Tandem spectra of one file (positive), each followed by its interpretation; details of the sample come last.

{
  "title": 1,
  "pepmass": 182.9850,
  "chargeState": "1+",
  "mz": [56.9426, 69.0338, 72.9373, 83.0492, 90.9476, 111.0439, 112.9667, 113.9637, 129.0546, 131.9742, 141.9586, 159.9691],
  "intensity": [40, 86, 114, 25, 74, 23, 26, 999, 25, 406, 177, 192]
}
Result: Reads as inorganic or metal-containing ion. Estimated probability 0.80. tR 4.0 min.

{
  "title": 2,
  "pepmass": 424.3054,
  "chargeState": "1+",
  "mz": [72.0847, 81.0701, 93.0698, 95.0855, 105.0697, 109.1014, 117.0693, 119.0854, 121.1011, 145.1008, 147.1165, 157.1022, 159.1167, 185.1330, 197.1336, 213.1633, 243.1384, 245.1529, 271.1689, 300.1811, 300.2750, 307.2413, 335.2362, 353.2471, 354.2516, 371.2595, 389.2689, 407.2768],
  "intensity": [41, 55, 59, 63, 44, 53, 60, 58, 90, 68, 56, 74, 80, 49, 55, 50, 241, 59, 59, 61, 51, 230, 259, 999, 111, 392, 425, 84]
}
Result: Likely 3-alpha-7-beta-12-keto, CC(CCC(=O)O)C1CCC2C3C(O)CC4CC(O)CCC4(C)C3CC(=O)C12C (C24H38O5, [M+NH4]+). Likely class: Steroids and steroid derivatives. Estimated probability 0.78. tR 4.1 min.
Candidates for C24H38O5 [M+NH4]+, with the chance of each: 78% 3-alpha-7-beta-12-keto, CC(CCC(=O)O)C1CCC2C3C(O)CC4CC(O)CCC4(C)C3CC(=O)C12C | 22% other
Fragment ions: 389.2689: C24H37O4+ (loss of H2O + NH3) | 371.2595: C24H35O3+ (loss of 2 H2O + NH3) | 353.2471: C24H33O2+ (loss of H9NO3) | 335.2362: C24H31O+ (loss of H11NO4) | 307.2413: C23H31+ | 300.1811: C15H26NO5+ | 213.1633: C16H21+ | 185.1330: C14H17+ | 159.1167: C12H15+ | 157.1022: C12H13+ | 147.1165: C11H15+ | 145.1008: C11H13+ | 121.1011: C9H13+ | 119.0854: C9H11+ | 117.0693: C9H9+ | 109.1014: C8H13+ | 105.0697: C8H9+ | 95.0855: C7H11+ | 93.0698: C7H9+ | 81.0701: C6H9+

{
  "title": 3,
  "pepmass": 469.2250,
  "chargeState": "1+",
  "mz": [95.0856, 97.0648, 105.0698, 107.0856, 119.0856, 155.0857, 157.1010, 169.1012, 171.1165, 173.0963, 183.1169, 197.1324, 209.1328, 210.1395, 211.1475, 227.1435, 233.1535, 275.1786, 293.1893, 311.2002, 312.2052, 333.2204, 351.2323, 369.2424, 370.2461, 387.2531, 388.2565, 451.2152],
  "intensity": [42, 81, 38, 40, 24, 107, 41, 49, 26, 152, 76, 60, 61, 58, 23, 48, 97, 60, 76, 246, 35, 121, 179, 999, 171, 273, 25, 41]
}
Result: Best ion formula, uncertain: C24H37O7S+. This ion alone may not settle the call. Estimated probability 0.57. tR 4.0 min.
Fragment ions: 451.2152: C24H35O6S+ (loss of H2O) | 387.2531: C24H35O4+ (loss of H2O3S) | 369.2424: C24H33O3+ (loss of H4O4S) | 311.2002: C21H27O2+ | 293.1893: C21H25O+ | 275.1786: C21H23+ | 233.1535: C15H21O2+ | 227.1435: C16H19O+ | 209.1328: C16H17+ | 197.1324: C15H17+ | 183.1169: C14H15+ | 173.0963: C12H13O+ | 169.1012: C13H13+ | 157.1010: C12H13+ | 155.0857: C12H11+ | 97.0648: C6H9O+ | 95.0856: C7H11+

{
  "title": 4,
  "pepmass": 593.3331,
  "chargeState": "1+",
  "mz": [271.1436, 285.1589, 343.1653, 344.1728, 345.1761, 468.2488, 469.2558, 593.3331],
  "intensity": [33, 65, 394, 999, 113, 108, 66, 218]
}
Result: Likely formula C33H44N4O6 ([M+H]+, ion C33H45N4O6+). Likely class: Tetrapyrroles and derivatives. Estimated probability 0.74. tR 3.9 min.
Candidates for C33H44N4O6 [M+H]+, with the chance of each: 16% CCC1=C(C)C(Cc2[nH]c(C=C3N=C(CC4NC(=O)C(C)C4CC)C(C)=C3CCC(=O)O)c(CCC(=O)O)c2C)NC1=O (in silico) | 84% other
Fragment ions: 593.3331: C33H45N4O6+ precursor | 468.2488: C26H34N3O5+ | 344.1728: C19H24N2O4+• | 343.1653: C19H23N2O4+ | 285.1589: C17H21N2O2+

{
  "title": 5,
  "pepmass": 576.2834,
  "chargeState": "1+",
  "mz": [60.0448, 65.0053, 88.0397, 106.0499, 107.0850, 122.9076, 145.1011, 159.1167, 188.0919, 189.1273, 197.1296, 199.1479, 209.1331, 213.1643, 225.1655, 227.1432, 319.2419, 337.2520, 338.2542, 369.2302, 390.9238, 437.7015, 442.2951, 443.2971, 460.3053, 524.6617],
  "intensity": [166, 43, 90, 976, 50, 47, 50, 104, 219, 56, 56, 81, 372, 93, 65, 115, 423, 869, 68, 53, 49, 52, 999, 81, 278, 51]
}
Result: Likely formula C27H45NO10S ([M+H]+, ion C27H46NO10S+). Likely class: Steroids and steroid derivatives. Estimated probability 0.98. tR 3.9 min.
Candidates for C27H45NO10S [M+H]+, with the chance of each: 7% CC(CCC(=O)NC(CO)C(=O)O)C1CCC2C3C(O)CC4CC(OS(=O)(=O)O)CCC4(C)C3CC(O)C12C (in silico) | 3% CC(CCC(=O)NC(CO)C(=O)O)C1CCC2C3C(OS(=O)(=O)O)CC4CC(O)CCC4(C)C3CC(O)C12C (in silico) | 90% other
Fragment ions: 369.2302: C17H37O6S+ | 337.2520: C24H33O+ | 319.2419: C24H31+ | 227.1432: C16H19O+ | 213.1643: C16H21+ | 209.1331: C16H17+ | 199.1479: C15H19+ | 189.1273: C13H17O+ | 188.0919: C8H14NO4+ | 159.1167: C12H15+ | 145.1011: C11H13+ | 107.0850: C8H11+ | 106.0499: C3H8NO3+ | 88.0397: C3H6NO2+ | 65.0053: CH5OS+ | 60.0448: C2H6NO+

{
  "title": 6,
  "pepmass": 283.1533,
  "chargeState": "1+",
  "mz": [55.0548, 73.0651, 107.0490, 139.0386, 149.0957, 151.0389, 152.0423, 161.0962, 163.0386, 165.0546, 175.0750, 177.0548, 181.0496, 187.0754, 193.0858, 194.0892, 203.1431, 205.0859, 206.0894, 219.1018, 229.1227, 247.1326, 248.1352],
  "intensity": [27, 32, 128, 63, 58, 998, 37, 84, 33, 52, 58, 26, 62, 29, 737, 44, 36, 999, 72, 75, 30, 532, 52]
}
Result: Likely formula C15H22O5 ([M+H]+, ion C15H23O5+). Estimated probability 0.88. tR 3.9 min.
Fragment ions: 247.1326: C15H19O3+ (loss of 2 H2O) | 219.1018: C13H15O3+ (loss of C2H8O2) | 205.0859: C12H13O3+ (loss of C3H10O2) | 193.0858: C11H13O3+ (loss of C4H10O2) | 181.0496: C9H9O4+ | 165.0546: C9H9O3+ | 161.0962: C11H13O+ | 151.0389: C8H7O3+ | 149.0957: C10H13O+ | 139.0386: C7H7O3+ | 107.0490: C7H7O+

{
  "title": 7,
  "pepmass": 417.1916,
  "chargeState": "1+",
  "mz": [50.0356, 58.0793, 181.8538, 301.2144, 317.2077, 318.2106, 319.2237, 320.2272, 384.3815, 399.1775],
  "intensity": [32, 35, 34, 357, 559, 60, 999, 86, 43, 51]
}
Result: Likely formula C18H34O7S ([M+Na]+, ion C18H34NaO7S+). This ion alone may not settle the call. Estimated probability 0.76. tR 3.9 min.
Fragment ions: 319.2237: C18H32NaO3+ (loss of H2O4S)

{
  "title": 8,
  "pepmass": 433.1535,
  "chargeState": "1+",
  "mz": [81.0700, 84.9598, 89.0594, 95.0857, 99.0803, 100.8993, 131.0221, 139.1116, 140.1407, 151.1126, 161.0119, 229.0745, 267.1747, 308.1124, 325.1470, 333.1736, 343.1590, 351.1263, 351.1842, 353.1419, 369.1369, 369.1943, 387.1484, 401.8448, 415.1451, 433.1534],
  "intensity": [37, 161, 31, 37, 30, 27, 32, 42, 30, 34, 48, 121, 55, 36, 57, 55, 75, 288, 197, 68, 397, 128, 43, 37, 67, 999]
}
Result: Precursor loses CH2O2 to 387.1484, CH2O2 + H2O to 369.1369. Small ions: 139.1116 C9H15O+, 99.0803 C6H11O+, 95.0857 C7H11+, 89.0594 C4H9O2+, 81.0700 C6H9+. tR 3.8 min.

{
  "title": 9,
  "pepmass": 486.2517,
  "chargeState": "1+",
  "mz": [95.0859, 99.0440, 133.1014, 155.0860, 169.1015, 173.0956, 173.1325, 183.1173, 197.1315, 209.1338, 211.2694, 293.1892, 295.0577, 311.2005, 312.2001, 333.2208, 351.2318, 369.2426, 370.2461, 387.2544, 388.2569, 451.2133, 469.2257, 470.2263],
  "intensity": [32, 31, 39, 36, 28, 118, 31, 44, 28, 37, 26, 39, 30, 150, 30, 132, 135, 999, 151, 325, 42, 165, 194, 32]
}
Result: Best ion formula, uncertain: C24H40NO7S+. A better scan would help confirm this. tR 4.0 min.

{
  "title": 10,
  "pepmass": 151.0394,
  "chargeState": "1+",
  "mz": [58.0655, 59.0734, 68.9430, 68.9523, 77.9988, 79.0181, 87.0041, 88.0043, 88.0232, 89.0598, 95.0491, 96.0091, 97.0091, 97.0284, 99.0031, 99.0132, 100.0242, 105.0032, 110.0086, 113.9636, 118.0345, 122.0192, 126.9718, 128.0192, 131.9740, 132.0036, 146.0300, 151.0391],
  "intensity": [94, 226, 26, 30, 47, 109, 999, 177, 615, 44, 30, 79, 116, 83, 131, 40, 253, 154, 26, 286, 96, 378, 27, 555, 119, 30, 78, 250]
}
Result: The ion is C8H7O3+. Possibly formed in the source. Some main peaks are unassigned, so the spectrum may be mixed. tR 3.9 min.

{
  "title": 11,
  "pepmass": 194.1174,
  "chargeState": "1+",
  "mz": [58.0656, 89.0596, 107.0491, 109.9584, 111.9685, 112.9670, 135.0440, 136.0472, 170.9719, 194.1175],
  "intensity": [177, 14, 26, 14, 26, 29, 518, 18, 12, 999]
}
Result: Tentatively (4-carboxyphenyl)methyl-trimethylazanium, C[N+](C)(C)Cc1ccc(C(=O)O)cc1 (C11H16NO2, [M]+). Estimated probability 0.58. tR 4.0 min.
Candidates for C11H16NO2 [M]+, with the chance of each: 58% (4-carboxyphenyl)methyl-trimethylazanium, C[N+](C)(C)Cc1ccc(C(=O)O)cc1 | 6% (3-carboxyphenyl)methyl-trimethylazanium, C[N+](C)(C)Cc1cccc(C(=O)O)c1 | 36% other
Fragment ions: 194.1175: C11H16NO2+ precursor | 135.0440: C8H7O2+ (loss of C3H9N) | 107.0491: C7H7O+ (loss of C4H9NO) | 58.0656: C3H8N+

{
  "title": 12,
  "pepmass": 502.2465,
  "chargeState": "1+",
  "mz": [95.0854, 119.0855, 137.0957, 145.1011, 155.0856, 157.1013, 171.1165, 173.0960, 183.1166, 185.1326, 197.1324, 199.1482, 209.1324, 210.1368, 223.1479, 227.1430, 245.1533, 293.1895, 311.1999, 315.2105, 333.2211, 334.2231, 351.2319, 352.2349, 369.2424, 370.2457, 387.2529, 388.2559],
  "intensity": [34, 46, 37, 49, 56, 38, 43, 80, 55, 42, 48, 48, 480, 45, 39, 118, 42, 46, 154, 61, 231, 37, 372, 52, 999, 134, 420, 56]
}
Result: Likely formula C24H36O8S ([M+NH4]+, ion C24H40NO8S+). tR 4.0 min.

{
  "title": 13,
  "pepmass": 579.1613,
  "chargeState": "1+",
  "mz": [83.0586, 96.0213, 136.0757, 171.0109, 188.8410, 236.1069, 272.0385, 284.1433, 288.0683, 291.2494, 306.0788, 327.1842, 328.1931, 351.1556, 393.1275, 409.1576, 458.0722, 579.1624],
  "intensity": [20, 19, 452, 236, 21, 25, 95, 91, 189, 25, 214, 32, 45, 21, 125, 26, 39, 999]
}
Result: The ion is C30H31N2O6S2+. Likely class: Benzene and substituted derivatives. Estimated probability 0.93. tR 3.9 min.
Candidates for C30H31N2O6S2 [M]+, with the chance of each: 30% CCNc1ccc(C(=C2C=CC(=[N+](CC)Cc3cccc(S(=O)(=O)O)c3)C=C2)c2ccccc2S(=O)(=O)O)cc1 | 70% other
Fragment ions: 579.1624: C30H31N2O6S2+ precursor | 458.0722: C22H20NO6S2+ | 409.1576: C23H25N2O3S+ | 393.1275: C22H21N2O3S+ | 306.0788: C15H16NO4S+ | 288.0683: C15H14NO3S+ | 284.1433: C21H18N+ | 236.1069: C16H14NO+ | 171.0109: C7H7O3S+ | 136.0757: C8H10NO+

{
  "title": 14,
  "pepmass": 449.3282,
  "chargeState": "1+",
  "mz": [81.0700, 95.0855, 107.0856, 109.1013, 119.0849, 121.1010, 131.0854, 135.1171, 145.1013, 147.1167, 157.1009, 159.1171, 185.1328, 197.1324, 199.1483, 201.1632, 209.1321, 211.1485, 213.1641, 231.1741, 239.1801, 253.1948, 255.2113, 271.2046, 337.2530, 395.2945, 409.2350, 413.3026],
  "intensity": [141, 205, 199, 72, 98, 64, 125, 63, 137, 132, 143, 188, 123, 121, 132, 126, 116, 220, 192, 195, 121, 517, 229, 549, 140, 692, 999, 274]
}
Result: The ion is C27H45O5+. Likely class: Steroids and steroid derivatives. Estimated probability 1.00. tR 4.0 min.
Candidates, with the chance of each: 17% CC(CCC(O)C(C)C1C(O)CC2C3C(O)CC4CC(O)CCC4(C)C3CCC21C)C(=O)O as [M+H-H2O]+ | 9% CC(CCC(O)C(C)C1CCC2C3C(O)CC4CC(O)CCC4(C)C3CC(O)C12C)C(=O)O as [M+H-H2O]+ | 3% CC1CCC(C(C)C2CCC3C4C(O)CC5CC(O)CCC5(C)C4CC(O)C23C)OC1=O as [M+H]+ | 3% CC(CCC(O)C(C)C(=O)O)C1C(O)CC2C3C(O)CC4CC(O)CCC4(C)C3CCC21C as [M+H-H2O]+ | 68% other
Fragment ions: 395.2945: C27H39O2+ (loss of 3 H2O) | 337.2530: C24H33O+ | 271.2046: C19H27O+ | 255.2113: C19H27+ | 239.1801: C18H23+ | 231.1741: C16H23O+ | 213.1641: C16H21+ | 211.1485: C16H19+ | 209.1321: C16H17+ | 201.1632: C15H21+ | 199.1483: C15H19+ | 197.1324: C15H17+ | 185.1328: C14H17+ | 159.1171: C12H15+ | 157.1009: C12H13+ | 147.1167: C11H15+ | 145.1013: C11H13+ | 135.1171: C10H15+ | 131.0854: C10H11+ | 121.1010: C9H13+ | 119.0849: C9H11+ | 109.1013: C8H13+ | 107.0856: C8H11+ | 95.0855: C7H11+ | 81.0700: C6H9+

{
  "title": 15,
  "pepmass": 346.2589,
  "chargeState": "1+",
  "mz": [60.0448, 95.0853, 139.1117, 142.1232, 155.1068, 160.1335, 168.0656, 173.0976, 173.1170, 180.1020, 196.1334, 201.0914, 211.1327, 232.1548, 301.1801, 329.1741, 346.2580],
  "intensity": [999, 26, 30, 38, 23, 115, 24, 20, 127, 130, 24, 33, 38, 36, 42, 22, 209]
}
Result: The ion is C18H36NO5+. A better scan would help confirm this. Estimated probability 0.94. tR 3.8 min.
Fragment ions: 346.2580: C18H36NO5+ precursor | 180.1020: C10H14NO2+ | 173.1170: C9H17O3+ | 160.1335: C8H18NO2+

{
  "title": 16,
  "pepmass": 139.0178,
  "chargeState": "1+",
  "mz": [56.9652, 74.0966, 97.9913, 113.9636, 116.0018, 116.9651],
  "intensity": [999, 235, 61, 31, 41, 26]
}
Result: Reads as inorganic or metal-containing ion. Estimated probability 0.80. tR 4.1 min.

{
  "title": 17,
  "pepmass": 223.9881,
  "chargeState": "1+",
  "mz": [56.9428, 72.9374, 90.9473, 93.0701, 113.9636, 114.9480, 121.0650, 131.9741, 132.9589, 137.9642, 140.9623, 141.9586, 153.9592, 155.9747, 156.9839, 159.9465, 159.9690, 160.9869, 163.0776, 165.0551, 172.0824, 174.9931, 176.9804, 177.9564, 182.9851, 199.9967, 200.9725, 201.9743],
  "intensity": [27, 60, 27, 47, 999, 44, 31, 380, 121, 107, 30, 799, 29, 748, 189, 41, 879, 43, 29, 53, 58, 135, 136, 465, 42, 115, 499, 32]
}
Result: Reads as inorganic or metal-containing ion. Estimated probability 0.80. tR 4.0 min.

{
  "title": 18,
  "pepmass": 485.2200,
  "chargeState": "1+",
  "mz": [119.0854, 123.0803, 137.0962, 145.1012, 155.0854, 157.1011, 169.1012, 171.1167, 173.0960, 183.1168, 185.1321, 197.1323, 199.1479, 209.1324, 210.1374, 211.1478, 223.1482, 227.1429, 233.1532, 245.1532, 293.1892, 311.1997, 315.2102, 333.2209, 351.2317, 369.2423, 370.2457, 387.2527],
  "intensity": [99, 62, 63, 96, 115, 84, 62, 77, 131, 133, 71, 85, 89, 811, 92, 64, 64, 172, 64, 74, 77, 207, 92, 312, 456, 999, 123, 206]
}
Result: Likely formula C24H36O8S ([M+H]+, ion C24H37O8S+). tR 4.1 min.

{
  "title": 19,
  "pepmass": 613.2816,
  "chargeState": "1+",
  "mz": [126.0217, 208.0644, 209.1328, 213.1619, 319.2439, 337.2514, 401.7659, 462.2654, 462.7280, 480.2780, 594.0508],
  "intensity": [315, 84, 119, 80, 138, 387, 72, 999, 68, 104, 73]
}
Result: [M+NH4]+ of C26H45NO10S2; a weak lead is 3-Sulfocholyltaurine, CC(CCC(=O)NCCS(=O)(=O)O)C1CCC2C3C(O)CC4CC(OS(=O)(=O)O)CCC4(C)C3CC(O)C12C or something close to it. Likely class: Steroids and steroid derivatives. Estimated probability 0.52. tR 4.0 min.
Candidates for C26H45NO10S2 [M+NH4]+, with the chance of each: 28% 3-Sulfocholyltaurine, CC(CCC(=O)NCCS(=O)(=O)O)C1CCC2C3C(O)CC4CC(OS(=O)(=O)O)CCC4(C)C3CC(O)C12C | 14% CC(CCC(=O)NCCS(=O)(=O)O)C1CCC2C3C(OS(=O)(=O)O)CC4CC(O)CCC4(C)C3CC(O)C12C | 3% CC(CCC(=O)NCCS(=O)(=O)O)C1CCC2C3C(O)CC4CC(O)CCC4(C)C3CC(OS(=O)(=O)O)C12C (in silico) | 55% other
Fragment ions: 208.0644: C7H14NO4S+ | 126.0217: C2H8NO3S+

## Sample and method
Source: Mus musculus
Instrument: Q Exactive
Preparation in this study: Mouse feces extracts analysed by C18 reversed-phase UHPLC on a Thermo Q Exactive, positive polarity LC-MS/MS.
Material: feces
Genotype: Fpr1 knockout
Medium: high-fat diet
Title: SEED - Fpr1
MassIVE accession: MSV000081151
